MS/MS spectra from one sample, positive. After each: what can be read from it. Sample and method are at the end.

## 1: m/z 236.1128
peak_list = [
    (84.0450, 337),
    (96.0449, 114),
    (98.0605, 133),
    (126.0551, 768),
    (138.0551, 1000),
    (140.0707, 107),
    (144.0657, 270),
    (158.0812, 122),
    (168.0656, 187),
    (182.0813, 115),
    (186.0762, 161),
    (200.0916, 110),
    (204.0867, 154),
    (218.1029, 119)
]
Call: [M+H]+ of C9H17NO6; probably Methyl 2-acetamido-2-deoxy-glucopyranoside, COC1OC(CO)C(O)C(O)C1NC(C)=O or a near isomer. Class: Organooxygen compounds. It comes off at 44 s.
Peaks: m/z 84.0450 C4H6NO+; m/z 96.0449 C5H6NO+; m/z 98.0605 C5H8NO+; m/z 126.0551 C6H8NO2+; m/z 138.0551 C7H8NO2+ (C2H10O4 lost); m/z 140.0707 C7H10NO2+ (C2H8O4 lost); m/z 144.0657 C6H10NO3+ (C3H8O3 lost); m/z 158.0812 C7H12NO3+ (C2H6O3 lost); m/z 168.0656 C8H10NO3+ (CH8O3 lost); m/z 182.0813 C9H12NO3+ (3 H2O lost); m/z 186.0762 C8H12NO4+ (CH6O2 lost); m/z 200.0916 C9H14NO4+ (2 H2O lost); m/z 204.0867 C8H14NO5+ (CH4O lost); m/z 218.1029 C9H16NO5+ (H2O lost)

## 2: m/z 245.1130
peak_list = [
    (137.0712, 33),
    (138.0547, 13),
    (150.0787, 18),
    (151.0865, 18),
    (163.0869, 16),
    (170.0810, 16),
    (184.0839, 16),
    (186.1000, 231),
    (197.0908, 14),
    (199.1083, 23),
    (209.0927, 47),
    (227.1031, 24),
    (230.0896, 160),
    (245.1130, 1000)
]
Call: [M+H]+ of C10H16N2O5, probably Palythine, COC1=C(NCC(=O)O)CC(O)(CO)CC1=N. It comes off at 49 s.
Chance of each structure for C10H16N2O5 [M+H]+: 0.78 Palythine, COC1=C(NCC(=O)O)CC(O)(CO)CC1=N; 0.22 not listed
Peaks: m/z 137.0712 C7H9N2O+; m/z 138.0547 C7H8NO2+; m/z 151.0865 C8H11N2O+ (C2H6O4 lost); m/z 163.0869 C9H11N2O+ (CH6O4 lost); m/z 170.0810 C8H12NO3+ from *C1=C(OC)C(=N)CC(O)(CO)C1; m/z 199.1083 C9H15N2O3+ (CH2O2 lost); m/z 209.0927 C10H13N2O3+ (2 H2O lost); m/z 227.1031 C10H15N2O4+ (H2O lost); m/z 230.0896 C9H14N2O5+•; m/z 245.1130 precursor

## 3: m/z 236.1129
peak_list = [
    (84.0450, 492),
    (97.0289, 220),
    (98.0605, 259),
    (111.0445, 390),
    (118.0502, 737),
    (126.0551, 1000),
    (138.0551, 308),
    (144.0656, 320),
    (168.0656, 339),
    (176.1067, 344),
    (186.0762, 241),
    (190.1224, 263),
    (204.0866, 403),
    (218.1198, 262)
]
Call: Likely formula C9H17NO6 ([M+H]+, ion C9H18NO6+). Class: Organooxygen compounds. This scan alone may not settle the call. It comes off at 57 s.
Peaks: m/z 84.0450 C4H6NO+; m/z 97.0289 C5H5O2+; m/z 98.0605 C5H8NO+; m/z 111.0445 C6H7O2+; m/z 118.0502 C4H8NO3+; m/z 126.0551 C6H8NO2+; m/z 138.0551 C7H8NO2+ (C2H10O4 lost); m/z 144.0656 C6H10NO3+ (C3H8O3 lost); m/z 168.0656 C8H10NO3+ (CH8O3 lost); m/z 186.0762 C8H12NO4+ (CH6O2 lost); m/z 204.0866 C8H14NO5+ (CH4O lost)

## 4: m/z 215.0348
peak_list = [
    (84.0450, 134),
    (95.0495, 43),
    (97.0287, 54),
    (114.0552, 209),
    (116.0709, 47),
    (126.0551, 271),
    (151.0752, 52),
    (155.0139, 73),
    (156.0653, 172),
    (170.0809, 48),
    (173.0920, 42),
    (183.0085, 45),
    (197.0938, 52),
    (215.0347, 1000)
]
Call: The ion is C7H12NaO4S+. Another ion of the same compound would help confirm this. It comes off at 57 s.

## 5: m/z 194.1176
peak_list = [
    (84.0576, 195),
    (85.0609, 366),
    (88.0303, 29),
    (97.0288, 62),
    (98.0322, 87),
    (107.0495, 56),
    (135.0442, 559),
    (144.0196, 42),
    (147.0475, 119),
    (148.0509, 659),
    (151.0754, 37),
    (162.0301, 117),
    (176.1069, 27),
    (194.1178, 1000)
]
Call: The ion is C11H16NO2+. It comes off at 57 s.

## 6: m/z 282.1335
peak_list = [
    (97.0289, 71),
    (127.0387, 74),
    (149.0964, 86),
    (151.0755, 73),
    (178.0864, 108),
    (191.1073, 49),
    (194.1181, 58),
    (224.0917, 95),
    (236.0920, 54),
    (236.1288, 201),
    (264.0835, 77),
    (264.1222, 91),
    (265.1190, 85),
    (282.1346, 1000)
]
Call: [M+H]+ of C14H19NO5; a weak lead is CC(=O)CC(C)NC(Cc1ccc(O)c(O)c1)C(=O)O or something close to it. It comes off at 69 s.
Chance of each structure for C14H19NO5 [M+H]+: 0.24 CC(=O)CC(C)NC(Cc1ccc(O)c(O)c1)C(=O)O; 0.76 not listed
Peaks: m/z 97.0289 C5H5O2+; m/z 127.0387 C6H7O3+; m/z 149.0964 C10H13O+; m/z 151.0755 C9H11O2+; m/z 178.0864 C10H12NO2+; m/z 191.1073 C12H15O2+ (C2H5NO3 lost); m/z 194.1181 C11H16NO2+ (C3H4O3 lost); m/z 224.0917 C11H14NO4+ (C3H6O lost); m/z 236.0920 C12H14NO4+ (C2H6O lost); m/z 236.1288 C13H18NO3+ (CH2O2 lost); m/z 282.1346 precursor

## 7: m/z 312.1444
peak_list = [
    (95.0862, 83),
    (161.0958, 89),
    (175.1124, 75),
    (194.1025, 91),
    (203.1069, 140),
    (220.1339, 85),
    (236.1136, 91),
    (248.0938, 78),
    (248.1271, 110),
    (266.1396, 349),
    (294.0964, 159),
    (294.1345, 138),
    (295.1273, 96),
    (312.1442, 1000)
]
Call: [M+H]+ of C15H21NO6; a weak lead is Domoic acid, CC(=CC=CC(C)C(=O)O)C1CNC(C(=O)O)C1CC(=O)O or something close to it. It comes off at 70 s.
Chance of each structure for C15H21NO6 [M+H]+: 0.36 Domoic acid, CC(=CC=CC(C)C(=O)O)C1CNC(C(=O)O)C1CC(=O)O; 0.64 not listed
Peaks: m/z 95.0862 C7H11+; m/z 161.0958 C11H13O+; m/z 175.1124 C12H15O+; m/z 194.1025 C7H16NO5+; m/z 203.1069 C13H15O2+; m/z 220.1339 C13H18NO2+ (C2H4O4 lost); m/z 236.1136 C9H18NO6+ (C6H4 lost); m/z 266.1396 C14H20NO4+ (CH2O2 lost); m/z 294.1345 C15H20NO5+ (H2O lost); m/z 312.1442 precursor

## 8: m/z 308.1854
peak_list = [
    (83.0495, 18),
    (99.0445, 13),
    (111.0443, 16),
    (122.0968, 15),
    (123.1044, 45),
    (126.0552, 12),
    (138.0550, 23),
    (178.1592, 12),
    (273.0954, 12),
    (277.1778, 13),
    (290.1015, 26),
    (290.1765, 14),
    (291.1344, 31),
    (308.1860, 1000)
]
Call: Likely formula C17H25NO4 ([M+H]+, ion C17H26NO4+). This scan alone may not settle the call. It comes off at 71 s.
Peaks: m/z 83.0495 C5H7O+; m/z 99.0445 C5H7O2+; m/z 111.0443 C6H7O2+; m/z 122.0968 C8H12N+; m/z 126.0552 C6H8NO2+; m/z 138.0550 C7H8NO2+; m/z 178.1592 C12H20N+; m/z 290.1765 C17H24NO3+ (H2O lost); m/z 308.1860 precursor

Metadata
Source given for the study: environmental samples
Instrument: Q Exactive
Preparation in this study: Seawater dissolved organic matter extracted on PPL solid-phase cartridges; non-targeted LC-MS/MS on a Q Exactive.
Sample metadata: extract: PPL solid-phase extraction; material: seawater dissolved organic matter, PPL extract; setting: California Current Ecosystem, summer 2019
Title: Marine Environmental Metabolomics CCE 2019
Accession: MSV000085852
